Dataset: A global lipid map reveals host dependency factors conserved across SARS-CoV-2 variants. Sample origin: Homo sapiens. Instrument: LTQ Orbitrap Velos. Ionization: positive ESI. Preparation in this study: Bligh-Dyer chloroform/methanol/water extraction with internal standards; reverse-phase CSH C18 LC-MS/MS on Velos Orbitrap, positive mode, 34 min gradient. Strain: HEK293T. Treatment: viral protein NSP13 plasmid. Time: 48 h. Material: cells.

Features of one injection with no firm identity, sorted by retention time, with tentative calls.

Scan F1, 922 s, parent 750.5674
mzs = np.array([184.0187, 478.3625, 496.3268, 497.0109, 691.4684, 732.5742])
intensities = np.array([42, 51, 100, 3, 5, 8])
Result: Best ion formula, uncertain: C40H81NO9P+. A better scan would help confirm this. Much of the strong signal is not assigned to this ion.

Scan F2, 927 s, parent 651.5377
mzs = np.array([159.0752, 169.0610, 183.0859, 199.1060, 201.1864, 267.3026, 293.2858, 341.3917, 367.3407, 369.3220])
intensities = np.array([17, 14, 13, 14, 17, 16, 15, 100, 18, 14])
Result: Ion formula C43H71O4+; adduct and structure open. A better scan would help confirm this. Much of the strong signal is not assigned to this ion.

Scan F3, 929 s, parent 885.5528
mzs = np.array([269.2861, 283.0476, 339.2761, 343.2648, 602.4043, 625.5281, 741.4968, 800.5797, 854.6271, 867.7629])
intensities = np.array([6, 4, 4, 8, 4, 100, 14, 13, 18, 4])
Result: Best ion formula, uncertain: C47H82O13P+.

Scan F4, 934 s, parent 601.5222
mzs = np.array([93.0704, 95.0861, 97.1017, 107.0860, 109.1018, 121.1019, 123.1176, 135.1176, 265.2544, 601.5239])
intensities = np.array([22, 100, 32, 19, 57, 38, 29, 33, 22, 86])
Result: C39H69O4+; most likely C39H70O5 as [M+H-H2O]+. No structure assigned. (p = 0.83).
Peak formulas, by exact mass: 601.5239 = C39H69O4+ precursor; 265.2544 = C18H33O+; 135.1176 = C10H15+; 123.1176 = C9H15+; 121.1019 = C9H13+; 109.1018 = C8H13+; 107.0860 = C8H11+; 97.1017 = C7H13+; 95.0861 = C7H11+; 93.0704 = C7H9+

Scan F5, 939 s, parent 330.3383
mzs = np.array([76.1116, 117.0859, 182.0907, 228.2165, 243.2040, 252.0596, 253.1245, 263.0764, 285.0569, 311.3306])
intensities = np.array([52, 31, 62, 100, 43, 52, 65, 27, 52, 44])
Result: Best ion formula, uncertain: C20H44NO2+. Much of the strong signal is not assigned to this ion.

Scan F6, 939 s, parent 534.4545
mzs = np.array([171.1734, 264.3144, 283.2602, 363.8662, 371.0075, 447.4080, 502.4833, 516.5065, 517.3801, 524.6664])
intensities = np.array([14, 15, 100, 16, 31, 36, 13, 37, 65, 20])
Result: Best ion formula, uncertain: C33H60NO4+. A better scan would help confirm this. Much of the strong signal is not assigned to this ion.

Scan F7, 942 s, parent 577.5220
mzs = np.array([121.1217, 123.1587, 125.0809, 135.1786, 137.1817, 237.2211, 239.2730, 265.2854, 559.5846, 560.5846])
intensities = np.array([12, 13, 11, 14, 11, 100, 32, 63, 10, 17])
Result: Best ion formula, uncertain: C37H69O4+.

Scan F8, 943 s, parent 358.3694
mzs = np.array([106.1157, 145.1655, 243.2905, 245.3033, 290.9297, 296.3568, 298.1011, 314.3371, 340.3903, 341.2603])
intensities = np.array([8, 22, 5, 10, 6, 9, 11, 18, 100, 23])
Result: Best ion formula, uncertain: C22H48NO2+.

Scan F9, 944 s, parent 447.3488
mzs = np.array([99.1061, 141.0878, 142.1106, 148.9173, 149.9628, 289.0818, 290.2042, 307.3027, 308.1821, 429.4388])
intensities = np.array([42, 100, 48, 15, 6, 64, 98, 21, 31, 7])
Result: Best ion formula, uncertain: C28H47O4+. A better scan would help confirm this. Much of the strong signal is not assigned to this ion.

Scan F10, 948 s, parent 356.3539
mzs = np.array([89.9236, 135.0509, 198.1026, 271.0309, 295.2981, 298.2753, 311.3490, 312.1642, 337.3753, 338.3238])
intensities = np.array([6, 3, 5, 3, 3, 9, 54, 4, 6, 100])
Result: Best ion formula, uncertain: C22H46NO2+. Much of the strong signal is not assigned to this ion.

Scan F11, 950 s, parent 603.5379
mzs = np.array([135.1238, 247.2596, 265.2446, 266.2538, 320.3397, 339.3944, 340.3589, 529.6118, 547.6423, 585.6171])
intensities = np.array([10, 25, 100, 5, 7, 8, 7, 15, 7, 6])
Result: Ion formula C39H71O4+; adduct and structure open. A better scan would help confirm this. Much of the strong signal is not assigned to this ion.

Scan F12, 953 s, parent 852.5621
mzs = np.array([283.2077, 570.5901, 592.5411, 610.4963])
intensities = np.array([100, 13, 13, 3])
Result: Probably PI 34:2, C43H79O13P, as [M+NH4]+. A better scan would help confirm this. (p = 0.72).
Peak formulas, by exact mass: 283.2077 = C20H27O+

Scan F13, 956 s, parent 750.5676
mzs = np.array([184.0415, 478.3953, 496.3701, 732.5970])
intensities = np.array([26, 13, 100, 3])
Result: Best ion formula, uncertain: C40H81NO9P+. A better scan would help confirm this.

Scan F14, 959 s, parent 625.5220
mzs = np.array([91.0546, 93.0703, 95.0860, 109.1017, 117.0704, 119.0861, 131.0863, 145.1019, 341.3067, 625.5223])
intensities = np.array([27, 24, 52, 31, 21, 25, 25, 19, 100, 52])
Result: Best ion formula, uncertain: C41H69O4+.
Peak formulas, by exact mass: 625.5223 = C41H69O4+ precursor; 341.3067 = C21H41O3+; 145.1019 = C11H13+; 131.0863 = C10H11+; 119.0861 = C9H11+; 117.0704 = C9H9+; 109.1017 = C8H13+; 95.0860 = C7H11+; 93.0703 = C7H9+; 91.0546 = C7H7+

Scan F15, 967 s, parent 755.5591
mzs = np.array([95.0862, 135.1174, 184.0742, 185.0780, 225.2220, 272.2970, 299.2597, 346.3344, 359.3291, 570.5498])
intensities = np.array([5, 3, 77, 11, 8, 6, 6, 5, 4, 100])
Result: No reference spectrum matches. Ranked ion formulas (unconfirmed): C45H75N2O7+, score 0.10. Small ions: 95.0862 C7H11+.

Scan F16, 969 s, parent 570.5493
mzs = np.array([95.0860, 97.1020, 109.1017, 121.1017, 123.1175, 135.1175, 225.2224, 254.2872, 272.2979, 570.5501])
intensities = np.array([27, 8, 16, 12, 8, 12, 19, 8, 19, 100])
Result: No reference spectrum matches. No formula scored well. Small ions: 135.1175 C10H15+, 123.1175 C9H15+, 121.1017 C9H13+, 109.1017 C8H13+, 97.1020 C7H13+, 95.0860 C7H11+.

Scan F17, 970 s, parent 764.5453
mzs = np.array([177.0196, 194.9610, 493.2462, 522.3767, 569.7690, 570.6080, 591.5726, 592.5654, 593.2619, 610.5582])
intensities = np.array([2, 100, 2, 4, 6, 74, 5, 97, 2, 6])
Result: Best ion formula, uncertain: C40H79NO10P+. A better scan would help confirm this. Much of the strong signal is not assigned to this ion.

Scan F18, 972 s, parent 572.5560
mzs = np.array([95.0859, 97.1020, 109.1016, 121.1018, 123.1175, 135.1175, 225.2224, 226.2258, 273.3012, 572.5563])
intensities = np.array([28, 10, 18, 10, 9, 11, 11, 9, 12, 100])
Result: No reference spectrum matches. No formula scored well. Small ions: 135.1175 C10H15+, 123.1175 C9H15+, 121.1018 C9H13+, 109.1016 C8H13+, 97.1020 C7H13+, 95.0859 C7H11+.

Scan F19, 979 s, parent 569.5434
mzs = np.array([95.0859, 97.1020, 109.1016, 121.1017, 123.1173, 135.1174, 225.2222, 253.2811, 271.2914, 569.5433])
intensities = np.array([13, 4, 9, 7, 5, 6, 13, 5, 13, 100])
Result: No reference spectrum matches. No formula scored well. Small ions: 135.1174 C10H15+, 123.1173 C9H15+, 121.1017 C9H13+, 109.1016 C8H13+, 97.1020 C7H13+, 95.0859 C7H11+.

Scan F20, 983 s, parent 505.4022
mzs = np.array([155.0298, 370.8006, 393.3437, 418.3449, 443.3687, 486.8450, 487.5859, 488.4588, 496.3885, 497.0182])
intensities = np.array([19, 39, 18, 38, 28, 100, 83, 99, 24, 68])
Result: Best ion formula, uncertain: C30H53N2O4+. A better scan would help confirm this. Much of the strong signal is not assigned to this ion.

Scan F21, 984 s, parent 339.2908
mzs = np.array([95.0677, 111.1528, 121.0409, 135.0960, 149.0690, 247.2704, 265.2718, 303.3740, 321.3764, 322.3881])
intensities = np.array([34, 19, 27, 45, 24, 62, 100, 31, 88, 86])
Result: Ion formula C21H39O3+; adduct and structure open. A better scan would help confirm this. Much of the strong signal is not assigned to this ion.

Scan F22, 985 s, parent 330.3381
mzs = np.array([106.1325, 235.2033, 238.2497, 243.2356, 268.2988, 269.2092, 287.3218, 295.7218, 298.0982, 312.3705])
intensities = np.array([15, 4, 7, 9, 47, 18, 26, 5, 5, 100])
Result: Best ion formula, uncertain: C20H44NO2+. Much of the strong signal is not assigned to this ion.

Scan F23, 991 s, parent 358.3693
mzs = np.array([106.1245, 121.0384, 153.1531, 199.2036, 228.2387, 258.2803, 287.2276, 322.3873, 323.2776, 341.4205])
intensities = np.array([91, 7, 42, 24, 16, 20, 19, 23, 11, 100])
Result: Ion formula C22H48NO2+; adduct and structure open. Much of the strong signal is not assigned to this ion.

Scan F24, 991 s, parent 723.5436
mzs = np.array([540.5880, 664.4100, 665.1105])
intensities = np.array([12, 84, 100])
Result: Ion formula C39H77N2NaO6P+; adduct and structure open. A better scan would help confirm this. Much of the strong signal is not assigned to this ion.

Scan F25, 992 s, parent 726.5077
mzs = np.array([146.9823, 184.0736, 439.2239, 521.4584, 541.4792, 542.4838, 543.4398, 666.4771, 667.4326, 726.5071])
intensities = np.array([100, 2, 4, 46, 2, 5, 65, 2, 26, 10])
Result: C38H74NNaO8P+; most likely C38H74NO8P as [M+Na]+. No structure assigned. (p = 0.87).
Peak formulas, by exact mass: 726.5071 = C38H74NNaO8P+ precursor; 667.4326 = C35H65NaO8P+ loss of C3H9N; 543.4398 = C33H60NaO4+ loss of C5H14NO4P; 521.4584 = C33H61O4+; 146.9823 = C2H5NaO4P+

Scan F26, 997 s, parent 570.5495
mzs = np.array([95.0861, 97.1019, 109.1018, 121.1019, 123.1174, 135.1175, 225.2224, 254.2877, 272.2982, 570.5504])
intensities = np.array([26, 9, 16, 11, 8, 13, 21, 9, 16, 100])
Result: Best ion formula, uncertain: C35H72NO4+. A better scan would help confirm this. (p = 0.71).
Peak formulas, by exact mass: 570.5504 = C35H72NO4+ precursor; 225.2224 = C15H29O+; 135.1175 = C10H15+; 123.1174 = C9H15+; 121.1019 = C9H13+; 109.1018 = C8H13+; 97.1019 = C7H13+; 95.0861 = C7H11+

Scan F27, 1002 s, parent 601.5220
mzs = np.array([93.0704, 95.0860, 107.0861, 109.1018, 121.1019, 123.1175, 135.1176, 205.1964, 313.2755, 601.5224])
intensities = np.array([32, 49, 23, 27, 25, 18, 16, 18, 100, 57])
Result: Best ion formula, uncertain: C39H69O4+.
Peak formulas, by exact mass: 601.5224 = C39H69O4+ precursor; 313.2755 = C19H37O3+; 205.1964 = C15H25+; 135.1176 = C10H15+; 123.1175 = C9H15+; 121.1019 = C9H13+; 109.1018 = C8H13+; 107.0861 = C8H11+; 95.0860 = C7H11+; 93.0704 = C7H9+

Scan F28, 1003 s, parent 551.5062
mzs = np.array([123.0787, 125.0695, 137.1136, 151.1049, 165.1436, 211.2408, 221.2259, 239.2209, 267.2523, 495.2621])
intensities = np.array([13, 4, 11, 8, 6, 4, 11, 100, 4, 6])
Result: Best ion formula, uncertain: C35H67O4+. A better scan would help confirm this. Much of the strong signal is not assigned to this ion.

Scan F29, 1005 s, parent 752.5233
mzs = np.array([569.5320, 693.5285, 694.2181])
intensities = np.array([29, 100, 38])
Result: Ion formula C40H76NNaO8P+; adduct and structure open. A better scan would help confirm this.

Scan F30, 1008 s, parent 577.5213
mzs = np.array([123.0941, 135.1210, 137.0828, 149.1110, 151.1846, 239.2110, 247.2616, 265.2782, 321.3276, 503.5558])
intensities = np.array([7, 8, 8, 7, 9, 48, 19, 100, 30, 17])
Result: Ion formula C37H69O4+; adduct and structure open. A better scan would help confirm this. Much of the strong signal is not assigned to this ion.

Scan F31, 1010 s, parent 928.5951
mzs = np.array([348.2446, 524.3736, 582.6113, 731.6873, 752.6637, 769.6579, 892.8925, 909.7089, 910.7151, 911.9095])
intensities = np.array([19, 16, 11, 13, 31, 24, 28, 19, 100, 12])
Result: Best ion formula, uncertain: C49H87NO13P+.

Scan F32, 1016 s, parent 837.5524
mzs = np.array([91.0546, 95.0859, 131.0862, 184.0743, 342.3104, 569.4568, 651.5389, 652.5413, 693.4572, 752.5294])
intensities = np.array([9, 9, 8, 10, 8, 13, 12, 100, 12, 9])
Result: Ion formula C46H79NO10P+; adduct and structure open. What was isolated is the M+1 isotope of that ion.

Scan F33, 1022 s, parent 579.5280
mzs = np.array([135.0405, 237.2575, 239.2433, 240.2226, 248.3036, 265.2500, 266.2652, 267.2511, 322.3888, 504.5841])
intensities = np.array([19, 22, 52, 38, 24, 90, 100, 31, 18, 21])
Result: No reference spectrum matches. No formula scored well.

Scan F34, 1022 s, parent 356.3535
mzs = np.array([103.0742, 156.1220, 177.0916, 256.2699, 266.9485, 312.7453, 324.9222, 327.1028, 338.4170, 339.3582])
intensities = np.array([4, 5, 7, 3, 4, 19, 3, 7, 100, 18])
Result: Best ion formula, uncertain: C22H46NO2+. Much of the strong signal is not assigned to this ion.
